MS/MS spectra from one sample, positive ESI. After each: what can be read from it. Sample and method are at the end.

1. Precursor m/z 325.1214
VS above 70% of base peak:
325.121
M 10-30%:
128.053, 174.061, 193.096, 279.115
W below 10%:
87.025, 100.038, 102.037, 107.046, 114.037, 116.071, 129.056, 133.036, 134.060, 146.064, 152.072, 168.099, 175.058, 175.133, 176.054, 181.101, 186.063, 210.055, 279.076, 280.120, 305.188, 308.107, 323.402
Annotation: Likely CC1(C)SC(CNC(=O)COc2ccccc2)NC1C(=O)O (C15H20N2O4S, [M+H]+). Likely class: Carboxylic acids and derivatives. Confidence 0.72. It comes off at 188 s.
Peaks: 87.025 = C4H7S+; 100.038 = C4H6NO2+; 102.037 = C4H8NS+; 107.046 = C2H7N2O3+; 114.037 = C5H8NS+; 116.071 = C5H10NO2+; 128.053 = C6H10NS+; 134.060 = C8H8NO+; 146.064 = C6H12NOS+; 175.058 = C11H11S+; 176.054 = C10H10NS+; 193.096 = C10H13N2O2+; 210.055 = C13H8NO2+; 279.115 = C14H19N2O2S+ loss of CH2O2; 325.121 = C15H21N2O4S+ (precursor)
Possible structures for C15H20N2O4S [M+H]+ (probability): CC1(C)SC(CNC(=O)COc2ccccc2)NC1C(=O)O, p=72%; other, p=28%

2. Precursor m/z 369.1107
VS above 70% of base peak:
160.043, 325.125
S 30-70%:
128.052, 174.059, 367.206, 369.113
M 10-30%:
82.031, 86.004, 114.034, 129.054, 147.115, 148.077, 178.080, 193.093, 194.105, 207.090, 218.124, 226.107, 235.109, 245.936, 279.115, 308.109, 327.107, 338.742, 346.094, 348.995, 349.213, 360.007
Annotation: Tentative composition C16H21N2O6S+. It comes off at 190 s.

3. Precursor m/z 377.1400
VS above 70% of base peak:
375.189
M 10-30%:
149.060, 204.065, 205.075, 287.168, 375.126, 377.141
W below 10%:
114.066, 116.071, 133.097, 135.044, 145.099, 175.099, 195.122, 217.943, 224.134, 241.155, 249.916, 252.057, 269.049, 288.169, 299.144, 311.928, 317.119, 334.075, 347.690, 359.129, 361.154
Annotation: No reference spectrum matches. Formula: undetermined. Fragments with one fitting formula: 133.097 C5H13N2O2+, 116.071 C5H10NO2+, 114.066 C4H8N3O+. It comes off at 202 s.

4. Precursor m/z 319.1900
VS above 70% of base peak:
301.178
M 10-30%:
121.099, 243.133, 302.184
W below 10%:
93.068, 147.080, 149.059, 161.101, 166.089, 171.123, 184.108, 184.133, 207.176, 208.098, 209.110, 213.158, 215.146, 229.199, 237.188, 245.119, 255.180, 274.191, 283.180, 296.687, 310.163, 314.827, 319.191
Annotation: Tentative composition C19H27O4+. This scan alone may not settle the call. Confidence 0.86. It comes off at 251 s.
Peaks: 147.080 = C10H11O+; 149.059 = C9H9O2+; 207.176 = C14H23O+; 301.178 = C19H25O3+ loss of H2O; 319.191 = C19H27O4+ (precursor)

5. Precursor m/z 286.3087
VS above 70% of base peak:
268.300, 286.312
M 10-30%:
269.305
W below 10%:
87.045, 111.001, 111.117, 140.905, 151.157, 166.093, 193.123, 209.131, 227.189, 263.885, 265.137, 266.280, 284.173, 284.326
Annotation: A weak lead: SPB 18:0;O, C18H39NO, [M+H]+. This scan alone may not settle the call. Confidence 0.56. It comes off at 351 s.
Peaks: 111.117 = C8H15+; 268.300 = C18H38N+ loss of H2O; 286.312 = C18H40NO+ (precursor)

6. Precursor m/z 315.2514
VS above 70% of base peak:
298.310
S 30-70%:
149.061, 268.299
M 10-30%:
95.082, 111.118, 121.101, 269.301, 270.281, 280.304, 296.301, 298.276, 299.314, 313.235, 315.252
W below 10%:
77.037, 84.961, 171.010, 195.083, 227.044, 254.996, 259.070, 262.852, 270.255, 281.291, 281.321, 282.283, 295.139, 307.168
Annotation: Tentative composition C18H35O4+. This scan alone may not settle the call. Much of the strong signal is not assigned to this ion. It comes off at 362 s.

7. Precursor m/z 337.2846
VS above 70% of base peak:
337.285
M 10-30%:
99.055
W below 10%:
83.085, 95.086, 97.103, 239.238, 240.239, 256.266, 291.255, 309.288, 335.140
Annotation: Tentative composition C20H37N2O2+. Confidence 0.81. It comes off at 373 s.
Peaks: 83.085 = C6H11+; 95.086 = C7H11+; 97.103 = C7H13+; 99.055 = C4H7N2O+; 239.238 = C16H31O+ loss of C4H6N2O; 256.266 = C16H34NO+ loss of C4H3NO; 309.288 = C19H37N2O+ loss of CO; 337.285 = C20H37N2O2+ (precursor)

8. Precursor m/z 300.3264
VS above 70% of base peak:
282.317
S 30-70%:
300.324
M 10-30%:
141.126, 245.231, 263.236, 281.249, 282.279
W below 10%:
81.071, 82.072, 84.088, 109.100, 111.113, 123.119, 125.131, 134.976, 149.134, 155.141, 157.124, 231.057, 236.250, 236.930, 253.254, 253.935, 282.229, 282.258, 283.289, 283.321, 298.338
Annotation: C19H42NO+; most likely C19H41NO as [M+H]+. No structure assigned. Confidence 0.70. It comes off at 393 s.
Peaks: 109.100 = C8H13+; 141.126 = C9H17O+; 282.317 = C19H40N+ loss of H2O; 300.324 = C19H42NO+ (precursor)

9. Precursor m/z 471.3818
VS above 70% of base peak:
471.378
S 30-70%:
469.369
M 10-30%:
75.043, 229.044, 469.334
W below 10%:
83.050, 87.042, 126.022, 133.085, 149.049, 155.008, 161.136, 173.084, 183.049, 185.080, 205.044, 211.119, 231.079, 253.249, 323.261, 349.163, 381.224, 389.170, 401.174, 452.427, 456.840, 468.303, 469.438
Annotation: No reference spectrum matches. Formula: undetermined. Fragments with one fitting formula: 83.050 C5H7O+, 75.043 C3H7O2+. It comes off at 450 s.

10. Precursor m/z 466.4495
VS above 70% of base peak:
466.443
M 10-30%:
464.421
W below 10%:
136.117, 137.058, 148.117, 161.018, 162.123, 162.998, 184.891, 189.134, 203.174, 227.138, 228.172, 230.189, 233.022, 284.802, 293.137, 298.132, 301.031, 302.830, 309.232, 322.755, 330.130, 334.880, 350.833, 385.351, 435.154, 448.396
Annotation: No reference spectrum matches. Formula: undetermined. Fragments with one fitting formula: 162.123 C6H16N3O2+. It comes off at 537 s.

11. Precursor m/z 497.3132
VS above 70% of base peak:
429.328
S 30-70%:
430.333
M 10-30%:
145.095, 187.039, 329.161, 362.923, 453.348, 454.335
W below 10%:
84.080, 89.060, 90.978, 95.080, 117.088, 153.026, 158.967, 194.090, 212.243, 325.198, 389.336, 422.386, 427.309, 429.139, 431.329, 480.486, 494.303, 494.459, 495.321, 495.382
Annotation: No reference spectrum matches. Formula: undetermined. Fragments with one fitting formula: 89.060 C4H9O2+, 84.080 C5H10N+. It comes off at 549 s.

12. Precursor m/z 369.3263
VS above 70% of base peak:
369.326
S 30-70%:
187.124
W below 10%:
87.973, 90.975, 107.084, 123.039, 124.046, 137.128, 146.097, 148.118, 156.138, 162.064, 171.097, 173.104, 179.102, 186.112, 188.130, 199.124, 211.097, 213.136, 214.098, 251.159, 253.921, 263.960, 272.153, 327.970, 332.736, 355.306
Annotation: Tentative composition C25H41N2+. Confidence 0.79. It comes off at 558 s.
Peaks: 146.097 = C10H12N+; 187.124 = C12H15N2+; 199.124 = C13H15N2+; 369.326 = C25H41N2+ (precursor)

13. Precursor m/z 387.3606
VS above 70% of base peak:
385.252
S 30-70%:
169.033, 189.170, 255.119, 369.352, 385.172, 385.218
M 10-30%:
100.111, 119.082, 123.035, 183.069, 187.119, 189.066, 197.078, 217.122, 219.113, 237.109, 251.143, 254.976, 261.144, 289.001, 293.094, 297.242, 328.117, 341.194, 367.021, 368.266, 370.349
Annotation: Tentative composition C27H47O+. This scan alone may not settle the call. It comes off at 568 s.

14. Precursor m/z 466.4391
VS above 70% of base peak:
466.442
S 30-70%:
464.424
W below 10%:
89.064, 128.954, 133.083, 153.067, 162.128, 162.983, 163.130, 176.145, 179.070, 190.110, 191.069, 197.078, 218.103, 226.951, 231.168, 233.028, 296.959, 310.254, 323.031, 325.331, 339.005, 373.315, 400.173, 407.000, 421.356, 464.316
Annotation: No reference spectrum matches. Ranked ion formulas (unconfirmed): C33H56N+ (score 0.12, explains 30%). Fragments with one fitting formula: 162.128 C11H16N+. It comes off at 612 s.

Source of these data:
Sample origin: Homo sapiens
MS platform: impact
Study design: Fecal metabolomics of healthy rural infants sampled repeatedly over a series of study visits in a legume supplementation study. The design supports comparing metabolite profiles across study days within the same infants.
Time: day 24
Extract: ethanol-water (9:1)
Clinical group: healthy
Method: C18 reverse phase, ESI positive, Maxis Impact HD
Material: feces
Project: Malawi Legume Study
Tags: Stool, metabolomics
Accession: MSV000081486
